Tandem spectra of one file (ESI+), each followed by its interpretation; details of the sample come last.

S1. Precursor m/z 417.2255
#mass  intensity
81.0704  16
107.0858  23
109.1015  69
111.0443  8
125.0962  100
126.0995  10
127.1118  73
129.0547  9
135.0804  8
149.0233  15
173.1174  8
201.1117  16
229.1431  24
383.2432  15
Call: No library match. Candidate ion formulas, none certain: C24H33O6+ (score 0.24, explains 89%). Small ions: 173.1174 C9H17O3+, 129.0547 C6H9O3+, 127.1118 C8H15O+, 111.0443 C6H7O2+, 109.1015 C8H13+, 107.0858 C8H11+, 81.0704 C6H9+. Retention 287 s.

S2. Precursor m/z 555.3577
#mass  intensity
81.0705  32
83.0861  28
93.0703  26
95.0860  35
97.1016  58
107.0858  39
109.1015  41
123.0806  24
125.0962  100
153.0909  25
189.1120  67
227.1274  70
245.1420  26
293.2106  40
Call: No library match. Candidate ion formulas, none certain: C27H57O7P2+ (score 0.18, explains 100%). Small ions: 109.1015 C8H13+, 107.0858 C8H11+, 97.1016 C7H13+, 95.0860 C7H11+, 93.0703 C7H9+, 83.0861 C6H11+, 81.0705 C6H9+. Retention 287 s.

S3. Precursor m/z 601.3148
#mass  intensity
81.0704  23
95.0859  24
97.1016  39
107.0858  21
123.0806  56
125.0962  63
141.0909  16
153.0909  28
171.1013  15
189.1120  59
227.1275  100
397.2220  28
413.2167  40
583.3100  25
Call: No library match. Formula: undetermined. Small ions: 107.0858 C8H11+, 97.1016 C7H13+, 95.0859 C7H11+, 81.0704 C6H9+. Retention 287 s.

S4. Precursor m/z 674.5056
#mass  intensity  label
95.0859  10  C7H11+
97.1016  14  C7H13+
107.0858  11  C8H11+
115.0756  18  C6H11O2+
117.0912  100  C6H13O2+
121.1013  9
125.0962  20
163.1116  9  C11H15O+
175.1329  38  C9H19O3+
189.1120  17  C9H17O4+
227.1274  42  C12H19O4+
233.1743  13  C12H25O4+
259.1693  9  C17H23O2+
453.2482  9
Call: [M+NH4]+ of C33H68O12; best candidate, uncertain: PPG (11), CC(O)COC(C)COC(C)COC(C)COC(C)COC(C)COC(C)COC(C)COC(C)COC(C)COC(C)CO. Class: Organooxygen compounds. A better scan would help confirm this. Retention 288 s.
Ranked candidates for C33H68O12 [M+NH4]+: PPG (11), CC(O)COC(C)COC(C)COC(C)COC(C)COC(C)COC(C)COC(C)COC(C)COC(C)COC(C)CO 0.66; none of these 0.34

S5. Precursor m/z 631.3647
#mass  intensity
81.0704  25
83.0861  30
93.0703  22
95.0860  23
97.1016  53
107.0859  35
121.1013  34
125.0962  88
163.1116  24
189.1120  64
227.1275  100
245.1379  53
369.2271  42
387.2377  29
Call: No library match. Candidate ion formulas, none certain: C39H51O7+ (score 0.56, explains 88%). The first would be C39H50O7 as [M+H]+. If C39H51O7+: peaks explained: 387.2377 C20H35O7+, 369.2271 C20H33O6+, 245.1379 C12H21O5+, 227.1275 C12H19O4+, 189.1120 C9H17O4+, 163.1116 C11H15O+, 107.0859 C8H11+, 97.1016 C7H13+, 95.0860 C7H11+, 93.0703 C7H9+, 83.0861 C6H11+, 81.0704 C6H9+. Retention 288 s.

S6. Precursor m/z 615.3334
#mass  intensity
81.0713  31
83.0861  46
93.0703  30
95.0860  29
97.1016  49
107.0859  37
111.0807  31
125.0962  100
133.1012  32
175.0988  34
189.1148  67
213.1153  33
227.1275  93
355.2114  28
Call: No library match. Candidate ion formulas, none certain: C39H43N4O3+ (score 0.13, explains 87%). Small ions: 111.0807 C7H11O+, 107.0859 C8H11+, 97.1016 C7H13+, 95.0860 C7H11+, 93.0703 C7H9+, 83.0861 C6H11+. Retention 289 s.

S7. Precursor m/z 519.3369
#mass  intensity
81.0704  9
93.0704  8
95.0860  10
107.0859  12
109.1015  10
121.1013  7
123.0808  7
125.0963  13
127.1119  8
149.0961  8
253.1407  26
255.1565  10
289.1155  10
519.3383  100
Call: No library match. Formula: undetermined. Small ions: 127.1119 C8H15O+, 109.1015 C8H13+, 107.0859 C8H11+, 95.0860 C7H11+, 93.0704 C7H9+, 81.0704 C6H9+. Retention 289 s.

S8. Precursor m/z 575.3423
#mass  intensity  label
83.0860  17  C6H11+
97.1016  62  C7H13+
107.0858  18  C8H11+
125.0962  100
153.0909  16  C9H13O2+
171.1014  27  C9H15O3+
189.1120  94  C9H17O4+
227.1275  88  C12H19O4+
245.1380  24  C12H21O5+
369.2267  41  C20H33O6+
387.2373  51  C20H35O7+ (C9H16O4 lost)
415.2322  29  C21H35O8+ (C8H16O3 lost)
539.3212  22  C29H47O9+ (2 H2O lost)
557.3314  15  C29H49O10+ (H2O lost)
Call: Ion formula probably C29H51O11+. Retention 289 s.

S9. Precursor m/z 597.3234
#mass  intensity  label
81.0704  2  C6H9+
95.0860  2  C7H11+
97.1016  7  C7H13+
107.0858  4  C8H11+
125.0962  10
183.0994  6  C8H16NaO3+
189.1120  6  C9H17O4+
211.0939  13  C9H16NaO4+
227.1275  12  C12H19O4+
249.1094  2  C12H18NaO4+
409.2192  22  C20H34NaO7+ (C9H16O4 lost)
410.2229  6
437.2140  8  C21H34NaO8+ (C8H16O3 lost)
597.3240  100  C29H50NaO11+ (precursor)
Call: Ion formula probably C29H50NaO11+. Retention 289 s.

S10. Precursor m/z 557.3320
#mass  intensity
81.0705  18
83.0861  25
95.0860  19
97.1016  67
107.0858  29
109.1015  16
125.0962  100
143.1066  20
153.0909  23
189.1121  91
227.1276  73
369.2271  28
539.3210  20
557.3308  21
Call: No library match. Candidate ion formulas, none certain: C29H49O10+ (score 0.90, explains 97%). If C29H49O10+: assigned ions: 539.3210 C29H47O9+, 369.2271 C20H33O6+, 227.1276 C12H19O4+, 189.1121 C9H17O4+, 153.0909 C9H13O2+, 143.1066 C8H15O2+, 109.1015 C8H13+, 107.0858 C8H11+, 97.1016 C7H13+, 95.0860 C7H11+, 83.0861 C6H11+, 81.0705 C6H9+. Precursor loses H2O to 539.3210. Retention 289 s.

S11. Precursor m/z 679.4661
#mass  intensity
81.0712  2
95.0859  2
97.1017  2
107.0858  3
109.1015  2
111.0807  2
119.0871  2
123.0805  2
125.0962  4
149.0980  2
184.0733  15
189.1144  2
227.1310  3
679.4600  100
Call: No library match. Formula: undetermined. Small ions: 111.0807 C7H11O+, 109.1015 C8H13+, 107.0858 C8H11+, 97.1017 C7H13+, 95.0859 C7H11+. Retention 290 s.

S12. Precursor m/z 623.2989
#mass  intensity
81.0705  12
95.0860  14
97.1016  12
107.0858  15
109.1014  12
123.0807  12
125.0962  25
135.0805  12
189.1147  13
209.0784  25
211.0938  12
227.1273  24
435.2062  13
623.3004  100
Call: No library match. Formula: undetermined. Small ions: 109.1014 C8H13+, 107.0858 C8H11+, 97.1016 C7H13+, 95.0860 C7H11+, 81.0705 C6H9+. Retention 290 s.

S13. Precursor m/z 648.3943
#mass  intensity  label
81.0705  18  C6H9+
83.0861  18  C6H11+
95.0860  20  C7H11+
97.1016  38  C7H13+
107.0859  30  C8H11+
109.1016  18  C8H13+
121.1014  23
125.0963  66
163.1116  20  C11H15O+
189.1121  54  C9H17O4+
191.1063  19  C12H15O2+
227.1276  100  C12H19O4+
245.1422  27  C15H19NO2+•
369.2275  28  C20H33O6+
Call: Ion formula probably C32H58NO12+. Retention 290 s.

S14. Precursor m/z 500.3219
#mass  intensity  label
81.0704  34  C6H9+
95.0860  56  C7H11+
107.0859  40  C8H11+
109.1015  50  C8H13+
125.0962  69
127.1119  41  C8H15O+
139.0753  33  C8H11O2+
151.1118  40  C10H15O+
157.0860  53  C8H13O3+
167.1066  62  C10H15O2+
183.1016  58  C10H15O3+
195.1016  100  C11H15O3+
277.1799  46  C17H25O3+
295.1902  65  C17H27O4+
Call: The ion is C26H46NO8+. A better scan would help confirm this. Retention 291 s.

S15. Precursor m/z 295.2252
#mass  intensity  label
81.0704  34  C6H9+
93.0703  21  C7H9+
95.0859  40  C7H11+
107.0858  22  C8H11+ (C10H20O3 lost)
109.1014  25  C8H13+ (C10H18O3 lost)
121.1013  20
133.0648  43  C9H9O+ (C9H22O2 lost)
135.1168  15  C10H15+ (C8H16O3 lost)
151.1117  19  C10H15O+ (C8H16O2 lost)
165.0181  100
167.1065  16  C10H15O2+ (C8H16O lost)
277.2159  27  C18H29O2+ (H2O lost)
279.2313  28
295.2263  22  C18H31O3+ (precursor)
Call: Ion C18H31O3+, likely [M+H]+ of C18H30O3; structure open. Retention 292 s.

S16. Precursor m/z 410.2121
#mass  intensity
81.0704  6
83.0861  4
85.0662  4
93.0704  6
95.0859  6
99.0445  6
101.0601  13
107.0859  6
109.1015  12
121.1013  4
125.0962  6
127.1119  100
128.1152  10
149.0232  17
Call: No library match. Candidate ion formulas, none certain: C25H29FNO3+ (score 0.58, explains 91%). The first would be C25H28FNO3 as [M+H]+. If C25H29FNO3+: fragment formulas: 149.0232 C8H5O3+, 127.1119 C8H15O+, 109.1015 C8H13+, 101.0601 C5H9O2+, 99.0445 C5H7O2+, 95.0859 C7H11+, 83.0861 C6H11+, 81.0704 C6H9+. Retention 292 s.

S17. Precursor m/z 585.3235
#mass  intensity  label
81.0704  17  C6H9+
83.0861  21  C6H11+
87.0446  50  C4H7O2+
97.1016  67  C7H13+
107.0858  30  C8H11+
109.1014  20  C8H13+
117.0912  28  C6H13O2+
125.0962  100
153.0909  48  C9H13O2+
171.1016  20  C9H15O3+
189.1120  85  C9H17O4+
227.1275  86  C12H19O4+
245.1376  22  C12H21O5+
397.2215  46  C21H33O7+ (C9H16O4 lost)
Call: Ion formula probably C30H49O11+. Retention 293 s.

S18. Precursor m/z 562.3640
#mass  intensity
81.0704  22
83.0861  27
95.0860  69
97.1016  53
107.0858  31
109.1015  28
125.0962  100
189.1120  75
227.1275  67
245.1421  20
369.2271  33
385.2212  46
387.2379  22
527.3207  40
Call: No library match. Formula: undetermined. Small ions: 109.1015 C8H13+, 107.0858 C8H11+, 97.1016 C7H13+, 95.0860 C7H11+, 83.0861 C6H11+, 81.0704 C6H9+. Retention 293 s.

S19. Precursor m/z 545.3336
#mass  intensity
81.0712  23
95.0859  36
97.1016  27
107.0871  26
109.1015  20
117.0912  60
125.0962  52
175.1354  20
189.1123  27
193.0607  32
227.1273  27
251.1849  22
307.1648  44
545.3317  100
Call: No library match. Candidate ion formulas, none certain: C29H45N4O6+ (score 0.08, explains 86%). Small ions: 117.0912 C6H13O2+, 109.1015 C8H13+, 97.1016 C7H13+, 95.0859 C7H11+. Retention 293 s.

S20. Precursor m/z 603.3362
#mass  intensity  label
97.1016  42  C7H13+
107.0858  13  C8H11+
125.0961  65
153.0909  26  C9H13O2+
171.1013  18  C9H15O3+
189.1120  61  C9H17O4+
227.1275  100  C12H19O4+
228.1308  14
245.1380  13  C12H21O5+
397.2216  46  C21H33O7+
398.2250  12
415.2320  49  C21H35O8+ (C9H16O4 lost)
416.2355  14
567.3159  14  C30H47O10+ (2 H2O lost)
Call: Ion formula probably C30H51O12+. Retention 293 s.

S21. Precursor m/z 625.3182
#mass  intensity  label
81.0704  3  C6H9+
93.0703  3  C7H9+
95.0860  3  C7H11+
97.1015  7  C7H13+
107.0858  6  C8H11+
109.1015  3  C8H13+
125.0961  13
189.1119  8  C9H17O4+
211.0939  29  C9H16NaO4+
212.0973  3
227.1273  16  C12H19O4+
437.2137  30  C21H34NaO8+ (C9H16O4 lost)
438.2170  8
625.3184  100  C30H50NaO12+ (precursor)
Call: Ion formula probably C30H50NaO12+. Retention 294 s.

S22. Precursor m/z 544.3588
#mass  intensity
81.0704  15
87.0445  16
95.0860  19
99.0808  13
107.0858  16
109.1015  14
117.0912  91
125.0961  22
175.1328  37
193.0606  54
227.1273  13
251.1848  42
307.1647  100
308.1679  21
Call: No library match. Formula: undetermined. Small ions: 117.0912 C6H13O2+, 109.1015 C8H13+, 107.0858 C8H11+, 99.0808 C6H11O+, 95.0860 C7H11+, 87.0445 C4H7O2+, 81.0704 C6H9+. Retention 294 s.

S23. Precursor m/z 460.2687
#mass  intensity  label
81.0704  7  C6H9+
95.0859  6  C7H11+
97.1016  5  C7H13+
107.0858  12  C8H11+
109.1014  10  C8H13+
115.0755  7  C6H11O2+
119.0857  100  C9H11+
120.0890  10
125.0962  13
127.1118  9  C8H15O+
135.0804  26
149.0234  10
227.1311  7
425.1560  8
Call: Ion formula probably C25H35N5NaO2+. A better scan would help confirm this. Retention 294 s.

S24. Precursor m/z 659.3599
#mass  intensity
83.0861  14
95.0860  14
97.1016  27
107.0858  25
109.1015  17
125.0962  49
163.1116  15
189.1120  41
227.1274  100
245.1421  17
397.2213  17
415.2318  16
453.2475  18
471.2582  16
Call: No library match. Formula: undetermined. Small ions: 109.1015 C8H13+, 107.0858 C8H11+, 97.1016 C7H13+, 95.0860 C7H11+, 83.0861 C6H11+. Retention 294 s.

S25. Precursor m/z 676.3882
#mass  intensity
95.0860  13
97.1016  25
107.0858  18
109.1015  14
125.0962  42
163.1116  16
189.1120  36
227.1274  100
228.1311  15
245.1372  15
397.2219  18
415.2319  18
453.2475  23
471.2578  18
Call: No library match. Candidate ion formulas, none certain: C33H58NO13+ (score 0.21, explains 96%). Small ions: 109.1015 C8H13+, 107.0858 C8H11+, 97.1016 C7H13+, 95.0860 C7H11+. Retention 295 s.

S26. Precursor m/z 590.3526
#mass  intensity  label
83.0860  19  C6H11+
95.0859  38  C7H11+
97.1016  40  C7H13+
107.0858  20  C8H11+
109.1014  19  C8H13+
125.0962  67
137.0597  29  C8H9O2+
189.1119  62  C9H17O4+
227.1275  100  C12H19O4+
245.1377  17  C12H21O5+
385.2212  37  C20H33O7+
397.2216  18  C21H33O7+ (C8H19NO4 lost)
415.2320  19  C21H35O8+ (C8H17NO3 lost)
555.3148  24  C29H47O10+ (H2O + NH3 lost)
Call: Ion formula probably C29H52NO11+. Retention 295 s.

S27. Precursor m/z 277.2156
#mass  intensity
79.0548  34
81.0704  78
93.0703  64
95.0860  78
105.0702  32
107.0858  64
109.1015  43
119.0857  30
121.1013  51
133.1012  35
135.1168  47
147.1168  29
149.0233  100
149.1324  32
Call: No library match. Formula: undetermined. Small ions: 149.1324 C11H17+, 147.1168 C11H15+, 135.1168 C10H15+, 119.0857 C9H11+, 109.1015 C8H13+, 107.0858 C8H11+, 105.0702 C8H9+, 95.0860 C7H11+, 93.0703 C7H9+, 81.0704 C6H9+, 79.0548 C6H7+. Retention 295 s.

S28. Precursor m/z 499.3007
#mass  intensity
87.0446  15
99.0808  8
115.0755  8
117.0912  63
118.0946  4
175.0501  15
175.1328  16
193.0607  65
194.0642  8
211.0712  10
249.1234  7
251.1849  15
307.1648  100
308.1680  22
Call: Ion formula probably C28H44NaO6+. This spectrum alone may not be enough to confirm it. Retention 295 s.

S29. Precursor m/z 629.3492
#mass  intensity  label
83.0861  21  C6H11+
97.1016  64  C7H13+
107.0859  36  C8H11+
125.0962  100
133.1012  29
161.0960  20  C11H13O+
189.1119  83  C9H17O4+
227.1275  89  C12H19O4+
245.1378  19  C12H21O5+
369.2271  43  C20H33O6+
387.2381  29  C20H35O7+
441.2484  25  C23H37O8+ (C9H16O4 lost)
469.2425  30  C24H37O9+ (C8H16O3 lost)
611.3416  24  C32H51O11+ (H2O lost)
Call: Ion formula probably C32H53O12+. A better scan would help confirm this. Retention 296 s.

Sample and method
Listed for the study as a whole: Homo sapiens, environmental samples
Acquired on: Orbitrap (Q-Exactive)
Study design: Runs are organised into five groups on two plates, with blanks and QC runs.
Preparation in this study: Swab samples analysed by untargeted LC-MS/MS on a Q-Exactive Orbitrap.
This injection: material: swab
